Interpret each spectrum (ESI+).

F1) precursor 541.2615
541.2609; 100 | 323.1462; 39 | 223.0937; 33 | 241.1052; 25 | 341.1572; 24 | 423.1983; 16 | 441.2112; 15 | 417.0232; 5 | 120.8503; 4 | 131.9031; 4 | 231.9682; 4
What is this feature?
C25H42NaO11+; most likely C25H42O11 as [M+Na]+. No structure assigned. tR 270 s.
Annotated peaks: 223.0937 C10H16NaO4+; 241.1052 C10H18NaO5+; 323.1462 C15H24NaO6+; 341.1572 C15H26NaO7+; 423.1983 C20H32NaO8+; 541.2609 C25H42NaO11+ precursor

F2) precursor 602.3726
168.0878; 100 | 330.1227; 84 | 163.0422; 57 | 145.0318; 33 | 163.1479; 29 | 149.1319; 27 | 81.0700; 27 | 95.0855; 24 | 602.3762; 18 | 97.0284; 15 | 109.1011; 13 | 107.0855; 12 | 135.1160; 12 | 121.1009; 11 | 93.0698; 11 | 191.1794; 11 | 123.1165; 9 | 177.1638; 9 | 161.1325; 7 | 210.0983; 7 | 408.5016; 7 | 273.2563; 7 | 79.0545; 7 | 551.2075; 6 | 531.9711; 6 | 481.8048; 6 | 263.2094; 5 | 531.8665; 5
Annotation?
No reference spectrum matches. No confident formula. By mass alone: 163.1479 C12H19+, 161.1325 C12H17+, 149.1319 C11H17+, 135.1160 C10H15+, 123.1165 C9H15+, 121.1009 C9H13+, 109.1011 C8H13+, 107.0855 C8H11+, 95.0855 C7H11+, 93.0698 C7H9+, 81.0700 C6H9+, 79.0545 C6H7+. tR 285 s.

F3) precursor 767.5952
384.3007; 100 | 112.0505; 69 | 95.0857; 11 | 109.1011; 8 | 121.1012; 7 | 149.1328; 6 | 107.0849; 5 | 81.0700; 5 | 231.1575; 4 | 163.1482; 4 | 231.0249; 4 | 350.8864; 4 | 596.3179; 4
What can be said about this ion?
The ion at 384.3007 would be the monomer if this is a proton-bound dimer. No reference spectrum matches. No confident formula. By mass alone: 149.1328 C11H17+, 121.1012 C9H13+, 109.1011 C8H13+, 107.0849 C8H11+, 95.0857 C7H11+. tR 287 s.

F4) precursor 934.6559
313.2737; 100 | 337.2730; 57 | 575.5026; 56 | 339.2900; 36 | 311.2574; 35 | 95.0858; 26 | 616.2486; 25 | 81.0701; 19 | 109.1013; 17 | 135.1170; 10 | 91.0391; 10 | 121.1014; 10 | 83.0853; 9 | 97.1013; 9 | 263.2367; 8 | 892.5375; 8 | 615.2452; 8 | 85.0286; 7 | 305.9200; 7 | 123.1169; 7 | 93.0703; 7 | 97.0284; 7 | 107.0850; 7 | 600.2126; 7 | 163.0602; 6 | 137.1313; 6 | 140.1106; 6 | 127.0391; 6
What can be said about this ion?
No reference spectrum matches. No confident formula. By mass alone: 135.1170 C10H15+, 127.0391 C6H7O3+, 123.1169 C9H15+, 121.1014 C9H13+, 109.1013 C8H13+, 107.0850 C8H11+, 97.1013 C7H13+, 95.0858 C7H11+, 93.0703 C7H9+, 91.0391 C3H7O3+, 85.0286 C4H5O2+, 83.0853 C6H11+, 81.0701 C6H9+. tR 628 s.

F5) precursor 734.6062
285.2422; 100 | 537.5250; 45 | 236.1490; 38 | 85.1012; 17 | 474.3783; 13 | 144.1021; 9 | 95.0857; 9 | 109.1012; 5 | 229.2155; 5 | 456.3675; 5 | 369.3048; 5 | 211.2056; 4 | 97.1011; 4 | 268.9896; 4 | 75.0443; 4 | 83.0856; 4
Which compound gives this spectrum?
Tentative composition C41H85NO7P+. tR 764 s.
Annotated peaks: 85.1012 C6H13+; 95.0857 C7H11+; 97.1011 C7H13+; 109.1012 C8H13+; 144.1021 C7H14NO2+; 211.2056 C14H27O+; 229.2155 C14H29O2+; 285.2422 C17H33O3+; 537.5250 C35H69O3+

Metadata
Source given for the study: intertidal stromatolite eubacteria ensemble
Mass spectrometer: Q Exactive
Preparation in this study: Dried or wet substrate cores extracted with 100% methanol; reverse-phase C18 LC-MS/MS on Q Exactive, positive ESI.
Material: stromatolite substrate core
Method: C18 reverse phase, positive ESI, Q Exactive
Setting: Lower of pool
Core depth: top
Extract: methanol (100%)
Time: day 1
Dataset: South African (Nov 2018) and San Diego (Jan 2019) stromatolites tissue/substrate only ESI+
